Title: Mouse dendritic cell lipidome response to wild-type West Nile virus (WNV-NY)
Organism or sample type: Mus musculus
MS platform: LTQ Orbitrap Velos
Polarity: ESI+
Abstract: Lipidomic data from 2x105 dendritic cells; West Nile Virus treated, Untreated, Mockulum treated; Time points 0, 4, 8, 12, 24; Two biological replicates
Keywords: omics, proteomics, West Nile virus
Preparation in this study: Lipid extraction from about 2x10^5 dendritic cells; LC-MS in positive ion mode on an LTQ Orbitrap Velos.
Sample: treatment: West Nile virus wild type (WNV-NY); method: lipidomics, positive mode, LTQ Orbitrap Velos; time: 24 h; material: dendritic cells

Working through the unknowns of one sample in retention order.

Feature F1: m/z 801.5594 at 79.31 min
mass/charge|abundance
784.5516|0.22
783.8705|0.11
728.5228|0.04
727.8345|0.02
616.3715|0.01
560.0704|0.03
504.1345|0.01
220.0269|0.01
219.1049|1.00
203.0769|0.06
Ion formula probably C48H73N4O6+. This scan alone may not settle the call.

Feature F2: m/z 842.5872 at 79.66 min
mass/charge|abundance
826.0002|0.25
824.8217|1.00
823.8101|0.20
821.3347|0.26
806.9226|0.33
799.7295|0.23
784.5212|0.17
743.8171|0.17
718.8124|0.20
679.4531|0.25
Ion formula probably C50H76N5O6+. This ion alone may not settle the call. Some main peaks are unassigned, so the spectrum may be mixed.

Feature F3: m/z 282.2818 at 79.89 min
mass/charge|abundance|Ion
282.2815|1.00|C18H36NO+ (precursor)
265.2549|0.28|C18H33O+
247.2441|0.31|C18H31+
149.1337|0.09|C11H17+
135.1179|0.10|C10H15+
128.1080|0.10|C7H14NO+
114.0923|0.11|C6H12NO+
111.1178|0.11|C8H15+
97.1021|0.15|C7H13+
95.0864|0.08|C7H11+
Tentatively the lipid FA 18:1 amide (C18H35NO, [M+H]+). (p = 0.53)

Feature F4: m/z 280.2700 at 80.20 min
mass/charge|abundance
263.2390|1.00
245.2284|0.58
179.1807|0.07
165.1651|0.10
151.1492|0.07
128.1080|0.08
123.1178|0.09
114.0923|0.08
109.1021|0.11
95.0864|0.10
No annotation.

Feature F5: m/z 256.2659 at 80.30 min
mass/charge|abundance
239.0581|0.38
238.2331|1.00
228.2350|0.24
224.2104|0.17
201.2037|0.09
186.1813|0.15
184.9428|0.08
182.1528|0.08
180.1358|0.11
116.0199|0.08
Neutral losses: C2H4 to 228.2350.

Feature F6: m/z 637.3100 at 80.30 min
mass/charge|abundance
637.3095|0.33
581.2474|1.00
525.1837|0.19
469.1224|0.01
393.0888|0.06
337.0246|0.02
Tentative formulas, best first: C33H49O10S+ (score 0.20, explains 94%). Neutral losses: C4H8 to 581.2474.

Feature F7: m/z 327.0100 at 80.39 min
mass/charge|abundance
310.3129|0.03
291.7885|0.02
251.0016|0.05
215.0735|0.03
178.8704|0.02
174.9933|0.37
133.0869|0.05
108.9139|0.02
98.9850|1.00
Ion formula probably C9H19Cl3O4P+. Class: Organic phosphoric acids and derivatives. (p = 0.88).
Ranked candidates for C9H18Cl3O4P [M+H]+: Tris(1-chloro-2-propyl)phosphate, CC(CCl)OP(=O)(OC(C)CCl)OC(C)CCl (0.30); Tris(2-chloropropyl) phosphate, CC(Cl)COP(=O)(OCC(C)Cl)OCC(C)Cl (0.04); other (0.66)

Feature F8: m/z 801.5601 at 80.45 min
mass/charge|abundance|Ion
784.5396|0.25|
783.9030|0.10|
782.6770|0.02|
728.5905|0.05|
727.8551|0.03|
560.2214|0.04|
559.4240|0.02|
219.9482|0.02|
219.0928|1.00|C15H11N2+
203.1445|0.08|C14H19O+
Tentatively Irganox 3114, CC(C)(C)c1cc(Cn2c(=O)n(Cc3cc(C(C)(C)C)c(O)c(C(C)(C)C)c3)c(=O)n(Cc3cc(C(C)(C)C)c(O)c(C(C)(C)C)c3)c2=O)cc(C(C)(C)C)c1O (C48H69N3O6, [M+NH4]+). This scan alone may not settle the call. (p = 0.62).
Ranked candidates for C48H69N3O6 [M+NH4]+: Irganox 3114, CC(C)(C)c1cc(Cn2c(=O)n(Cc3cc(C(C)(C)C)c(O)c(C(C)(C)C)c3)c(=O)n(Cc3cc(C(C)(C)C)c(O)c(C(C)(C)C)c3)c2=O)cc(C(C)(C)C)c1O (0.62); other (0.38)

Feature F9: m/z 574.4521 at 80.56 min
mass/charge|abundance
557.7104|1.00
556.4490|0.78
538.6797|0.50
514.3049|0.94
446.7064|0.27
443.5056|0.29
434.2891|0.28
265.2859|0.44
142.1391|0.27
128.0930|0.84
Ion formula probably C35H60NO5+.

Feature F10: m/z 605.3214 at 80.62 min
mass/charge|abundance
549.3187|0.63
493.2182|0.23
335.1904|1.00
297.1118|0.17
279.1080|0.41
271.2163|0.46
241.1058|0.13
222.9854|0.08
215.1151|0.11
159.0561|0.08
Ion formula C33H51O6P2+; adduct and structure open. This scan alone may not settle the call.

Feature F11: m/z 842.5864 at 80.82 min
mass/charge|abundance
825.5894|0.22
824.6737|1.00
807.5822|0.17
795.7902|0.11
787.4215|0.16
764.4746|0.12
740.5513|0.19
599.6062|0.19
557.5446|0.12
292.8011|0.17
Ion formula probably C50H76N5O6+. This ion alone may not settle the call. Some main peaks are unassigned, so the spectrum may be mixed.

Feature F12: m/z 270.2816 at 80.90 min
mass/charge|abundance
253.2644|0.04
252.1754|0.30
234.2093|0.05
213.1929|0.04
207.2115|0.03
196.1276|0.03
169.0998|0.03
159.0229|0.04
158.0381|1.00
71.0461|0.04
Ion formula probably C17H36NO+. This scan alone may not settle the call. Some main peaks are unassigned, so the spectrum may be mixed.

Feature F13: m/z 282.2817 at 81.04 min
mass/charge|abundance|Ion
282.2812|1.00|C18H36NO+ (precursor)
265.2548|0.29|C18H33O+
247.2440|0.31|C18H31+
149.1336|0.09|C11H17+
135.1178|0.10|C10H15+
128.1080|0.09|C7H14NO+
114.0923|0.11|C6H12NO+
111.1177|0.11|C8H15+
97.1020|0.15|C7H13+
95.0863|0.08|C7H11+
Tentatively the lipid FA 18:1 amide (C18H35NO, [M+H]+). (p = 0.50)

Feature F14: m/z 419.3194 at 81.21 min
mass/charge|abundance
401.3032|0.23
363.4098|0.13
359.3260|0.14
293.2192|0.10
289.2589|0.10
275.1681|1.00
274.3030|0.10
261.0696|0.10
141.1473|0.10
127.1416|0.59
Ion formula probably C26H43O4+. Some main peaks are unassigned, so the spectrum may be mixed.

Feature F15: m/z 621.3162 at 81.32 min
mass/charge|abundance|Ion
621.3206|0.26|C33H51O7P2+ (precursor)
565.2516|1.00|C29H43O7P2+
509.2331|0.41|
453.1494|0.04|
433.1924|0.11|C20H35O6P2+
335.1631|0.17|
279.0827|0.06|C21H11O+
271.2270|0.14|
241.1753|0.08|
215.1303|0.05|C11H19O4+
Ion C33H51O7P2+, likely [M+H]+ of C33H50O7P2; structure open. This scan alone may not settle the call. (p = 0.89).
Ranked candidates for C33H50O7P2 [M+H]+: CC(C)(C)c1ccc(OP2OCC3(CO2)COP(=O)(Oc2ccc(C(C)(C)C)cc2C(C)(C)C)OC3)c(C(C)(C)C)c1 (0.29); CC(C)(C)c1ccc(OP2(=O)OCC3(CO2)COP(=O)(c2ccc(C(C)(C)C)cc2C(C)(C)C)OC3)c(C(C)(C)C)c1 (in silico) (0.03); other (0.68)

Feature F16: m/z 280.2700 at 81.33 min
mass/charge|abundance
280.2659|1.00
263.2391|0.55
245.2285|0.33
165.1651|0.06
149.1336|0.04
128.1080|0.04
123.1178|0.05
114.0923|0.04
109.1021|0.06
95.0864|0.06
Unknown.

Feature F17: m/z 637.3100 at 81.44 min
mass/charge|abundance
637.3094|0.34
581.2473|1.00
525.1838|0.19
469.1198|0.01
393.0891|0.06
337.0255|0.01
Tentative formulas, best first: C33H49O10S+ (score 0.61, explains 100%). Top candidate: [M+H]+ of C33H48O10S. Under C33H49O10S+: assigned ions: 581.2473 C29H41O10S+, 525.1838 C25H33O10S+, 393.0891 C15H21O10S+. Neutral losses: C4H8 to 581.2473.

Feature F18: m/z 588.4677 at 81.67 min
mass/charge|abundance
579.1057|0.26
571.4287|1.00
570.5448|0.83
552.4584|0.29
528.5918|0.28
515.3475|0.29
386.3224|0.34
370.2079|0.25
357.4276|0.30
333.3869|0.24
Ion formula probably C36H62NO5+. This scan alone may not settle the call.

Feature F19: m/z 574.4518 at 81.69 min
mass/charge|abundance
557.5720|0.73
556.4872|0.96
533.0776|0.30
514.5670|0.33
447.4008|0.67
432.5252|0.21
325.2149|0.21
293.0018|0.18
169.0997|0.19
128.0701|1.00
Ion formula probably C35H60NO5+. Some main peaks are unassigned, so the spectrum may be mixed.

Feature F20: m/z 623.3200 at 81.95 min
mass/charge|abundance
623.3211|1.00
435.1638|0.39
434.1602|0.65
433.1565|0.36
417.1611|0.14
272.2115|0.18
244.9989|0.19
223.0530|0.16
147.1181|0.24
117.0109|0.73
By mass alone: 147.1181 C11H15+.

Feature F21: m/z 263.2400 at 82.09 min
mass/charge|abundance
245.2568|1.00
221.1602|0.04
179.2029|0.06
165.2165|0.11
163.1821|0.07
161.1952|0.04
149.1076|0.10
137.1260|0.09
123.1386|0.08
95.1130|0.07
Ion formula C18H31O+; adduct and structure open. This scan alone may not settle the call. Some main peaks are unassigned, so the spectrum may be mixed.

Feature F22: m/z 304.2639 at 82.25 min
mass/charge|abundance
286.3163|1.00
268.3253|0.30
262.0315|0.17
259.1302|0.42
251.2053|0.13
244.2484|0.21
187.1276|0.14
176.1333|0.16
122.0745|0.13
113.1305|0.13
Ion formula C18H35NNaO+; adduct and structure open. This ion alone may not settle the call. Some main peaks are unassigned, so the spectrum may be mixed.

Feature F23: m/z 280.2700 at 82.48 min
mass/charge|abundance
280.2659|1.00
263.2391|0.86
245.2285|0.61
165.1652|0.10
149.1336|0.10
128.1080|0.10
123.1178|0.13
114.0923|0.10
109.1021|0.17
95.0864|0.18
Unassigned.

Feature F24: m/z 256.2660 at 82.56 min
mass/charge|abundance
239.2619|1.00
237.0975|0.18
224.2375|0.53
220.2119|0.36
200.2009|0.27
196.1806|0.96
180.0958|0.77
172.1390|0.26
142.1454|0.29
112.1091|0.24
Ion formula probably C16H34NO+.

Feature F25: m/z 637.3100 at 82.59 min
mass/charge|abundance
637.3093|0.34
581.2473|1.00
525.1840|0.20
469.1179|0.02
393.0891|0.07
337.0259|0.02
Tentative formulas, best first: C33H49O10S+ (score 0.17, explains 94%). Neutral losses: C4H8 to 581.2473.

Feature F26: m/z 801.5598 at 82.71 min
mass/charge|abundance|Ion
784.6654|0.29|
783.7917|0.15|
782.8395|0.02|
728.4393|0.12|
726.7106|0.01|
671.8970|0.01|
560.2618|0.02|
504.0889|0.03|
219.1031|1.00|C13H15O3+
203.1225|0.06|
Tentatively Irganox 3114, CC(C)(C)c1cc(Cn2c(=O)n(Cc3cc(C(C)(C)C)c(O)c(C(C)(C)C)c3)c(=O)n(Cc3cc(C(C)(C)C)c(O)c(C(C)(C)C)c3)c2=O)cc(C(C)(C)C)c1O (C48H69N3O6, [M+NH4]+). This scan alone may not settle the call. (p = 0.67).
Ranked candidates for C48H69N3O6 [M+NH4]+: Irganox 3114, CC(C)(C)c1cc(Cn2c(=O)n(Cc3cc(C(C)(C)C)c(O)c(C(C)(C)C)c3)c(=O)n(Cc3cc(C(C)(C)C)c(O)c(C(C)(C)C)c3)c2=O)cc(C(C)(C)C)c1O (0.67); other (0.33)

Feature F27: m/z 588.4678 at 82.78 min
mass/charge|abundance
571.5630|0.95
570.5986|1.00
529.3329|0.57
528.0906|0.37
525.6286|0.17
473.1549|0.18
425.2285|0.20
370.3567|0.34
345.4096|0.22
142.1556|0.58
Ion formula probably C36H62NO5+. This scan alone may not settle the call. Some main peaks are unassigned, so the spectrum may be mixed.

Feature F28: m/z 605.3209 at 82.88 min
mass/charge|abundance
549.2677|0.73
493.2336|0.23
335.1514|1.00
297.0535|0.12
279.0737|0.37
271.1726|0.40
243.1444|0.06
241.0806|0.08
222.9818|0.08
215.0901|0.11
Ion formula C33H51O6P2+; adduct and structure open. This scan alone may not settle the call.

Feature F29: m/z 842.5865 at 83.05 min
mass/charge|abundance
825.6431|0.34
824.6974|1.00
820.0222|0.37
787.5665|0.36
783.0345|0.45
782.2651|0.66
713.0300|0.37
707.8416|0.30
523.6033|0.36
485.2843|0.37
Ion formula probably C50H76N5O6+. This ion alone may not settle the call.

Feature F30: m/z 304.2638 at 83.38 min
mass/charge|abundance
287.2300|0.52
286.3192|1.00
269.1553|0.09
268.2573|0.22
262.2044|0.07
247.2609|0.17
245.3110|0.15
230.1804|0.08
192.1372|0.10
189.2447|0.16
Ion formula C18H35NNaO+; adduct and structure open. This ion alone may not settle the call. Some main peaks are unassigned, so the spectrum may be mixed.

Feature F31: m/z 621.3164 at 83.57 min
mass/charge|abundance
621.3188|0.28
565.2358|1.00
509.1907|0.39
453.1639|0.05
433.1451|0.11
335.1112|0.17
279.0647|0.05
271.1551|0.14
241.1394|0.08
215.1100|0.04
Ion formula C33H51O7P2+; adduct and structure open. This scan alone may not settle the call.

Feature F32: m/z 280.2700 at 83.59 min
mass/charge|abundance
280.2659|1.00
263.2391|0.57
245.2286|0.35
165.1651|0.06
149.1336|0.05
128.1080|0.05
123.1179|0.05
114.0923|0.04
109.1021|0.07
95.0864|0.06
No annotation.

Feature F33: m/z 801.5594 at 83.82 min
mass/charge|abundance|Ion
431.0717|0.13|
397.9663|0.06|
350.3636|0.06|
273.8223|0.06|
270.2826|0.08|
270.0603|0.07|
219.1762|1.00|C15H23O+
184.0747|0.18|C9H12O4+•
145.1389|0.05|
142.0834|0.06|
Likely Irganox 3114, CC(C)(C)c1cc(Cn2c(=O)n(Cc3cc(C(C)(C)C)c(O)c(C(C)(C)C)c3)c(=O)n(Cc3cc(C(C)(C)C)c(O)c(C(C)(C)C)c3)c2=O)cc(C(C)(C)C)c1O (C48H69N3O6, [M+NH4]+). (p = 0.75).
Ranked candidates for C48H69N3O6 [M+NH4]+: Irganox 3114, CC(C)(C)c1cc(Cn2c(=O)n(Cc3cc(C(C)(C)C)c(O)c(C(C)(C)C)c3)c(=O)n(Cc3cc(C(C)(C)C)c(O)c(C(C)(C)C)c3)c2=O)cc(C(C)(C)C)c1O (0.75); other (0.25)

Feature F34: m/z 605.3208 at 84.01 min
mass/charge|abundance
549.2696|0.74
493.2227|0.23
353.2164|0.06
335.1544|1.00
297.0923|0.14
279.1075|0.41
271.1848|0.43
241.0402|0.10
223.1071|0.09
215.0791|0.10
Ion formula C33H51O6P2+; adduct and structure open. This scan alone may not settle the call.
